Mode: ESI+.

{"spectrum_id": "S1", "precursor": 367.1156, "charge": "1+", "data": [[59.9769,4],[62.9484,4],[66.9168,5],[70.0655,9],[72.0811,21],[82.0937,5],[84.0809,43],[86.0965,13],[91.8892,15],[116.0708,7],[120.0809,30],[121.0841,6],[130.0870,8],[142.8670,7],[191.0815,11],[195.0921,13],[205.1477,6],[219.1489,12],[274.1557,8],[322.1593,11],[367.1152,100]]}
Fragments with one fitting formula: 130.0870 C6H12NO2+, 120.0809 C8H10N+, 116.0708 C5H10NO2+, 86.0965 C5H12N+, 84.0809 C5H10N+, 72.0811 C4H10N+, 70.0655 C4H8N+. Formula: undetermined. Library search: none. Elutes at 2.7 min.

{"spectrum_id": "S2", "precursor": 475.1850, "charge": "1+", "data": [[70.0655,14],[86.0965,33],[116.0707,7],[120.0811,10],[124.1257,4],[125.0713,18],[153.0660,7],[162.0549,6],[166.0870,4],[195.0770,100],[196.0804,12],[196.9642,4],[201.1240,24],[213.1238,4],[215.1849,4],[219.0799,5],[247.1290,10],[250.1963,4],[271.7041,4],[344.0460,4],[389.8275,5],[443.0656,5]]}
Fragments with one fitting formula: 125.0713 C6H9N2O+, 120.0811 C8H10N+, 116.0707 C5H10NO2+, 86.0965 C5H12N+, 70.0655 C4H8N+. Formula: undetermined. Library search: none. Elutes at 2.7 min.

{"spectrum_id": "S3", "precursor": 267.1342, "charge": "1+", "data": [[61.8883,6],[63.0264,5],[81.0798,7],[133.0868,7,"C6H13O3+"],[134.0968,100,"C9H12N+"],[135.0999,17],[161.1073,29,"C10H13N2+"],[162.0913,37,"C10H12NO+"],[166.1897,7],[197.1291,39,"C10H17N2O2+"],[230.8338,7],[239.1281,9],[239.1394,32,"C12H19N2O3+"],[250.1549,20],[255.8256,9],[265.2706,9]]}
Likely formula C13H18N2O4 ([M+H]+, ion C13H19N2O4+). Likely class: Carboxylic acids and derivatives. Elutes at 2.9 min.
Possible structures for C13H18N2O4 [M+H]+ (probability): CC(=O)NC(CCCCn1cccc1C=O)C(=O)O (in silico), p=19%; none of these, p=81%

{"spectrum_id": "S4", "precursor": 312.2169, "charge": "1+", "data": [[60.0813,18,"C3H10N+"],[67.0546,5,"C5H7+"],[71.8776,3],[71.9624,3],[85.0286,100,"C4H5O2+"],[109.1013,9,"C8H13+"],[116.0708,10,"C5H10NO2+"],[133.1016,14,"C10H13+"],[144.0742,4],[151.1119,7,"C10H15O+"],[151.1571,5],[152.0944,4],[312.2170,46,"C17H30NO4+ (precursor)"]]}
Composition C17H30NO4+; not identified further. Likely class: Fatty Acyls. Elutes at 3.5 min.

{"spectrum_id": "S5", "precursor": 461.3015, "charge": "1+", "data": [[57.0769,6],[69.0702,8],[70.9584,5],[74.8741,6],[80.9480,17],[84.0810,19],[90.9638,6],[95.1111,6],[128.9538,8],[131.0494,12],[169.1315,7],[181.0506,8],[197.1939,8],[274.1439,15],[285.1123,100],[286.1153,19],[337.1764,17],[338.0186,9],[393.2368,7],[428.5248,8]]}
Fragments with one fitting formula: 84.0810 C5H10N+, 69.0702 C5H9+. Formula: undetermined. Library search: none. Elutes at 4.0 min.

{"spectrum_id": "S6", "precursor": 244.1911, "charge": "1+", "data": [[67.0547,6,"C5H7+"],[69.0702,6,"C5H9+"],[81.0702,13,"C6H9+"],[83.0855,8,"C6H11+"],[90.9767,18],[95.0856,10,"C7H11+"],[97.1013,13,"C7H13+"],[107.0859,9,"C8H11+"],[107.9669,34],[109.0651,7,"C7H9O+"],[111.0808,8,"C7H11O+"],[121.1013,11,"C9H13+"],[123.1172,7,"C9H15+"],[163.1481,9,"C12H19+"],[169.0855,9],[173.1328,8,"C13H17+"],[177.7894,7],[180.1751,15,"C12H22N+"],[181.1591,12,"C12H21O+"],[208.1701,13,"C13H22NO+"],[226.1803,100,"C13H24NO2+"],[227.1835,12]]}
Likely formula C13H25NO3 ([M+H]+, ion C13H26NO3+). Elutes at 5.5 min.

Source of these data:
Organism: Mus musculus
Mass spectrometer: Q Exactive
Material: feces
Treatment: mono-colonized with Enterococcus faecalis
Study: Mono-Colonized GF Reporter Mice
Tags: Germ-free, Mouse
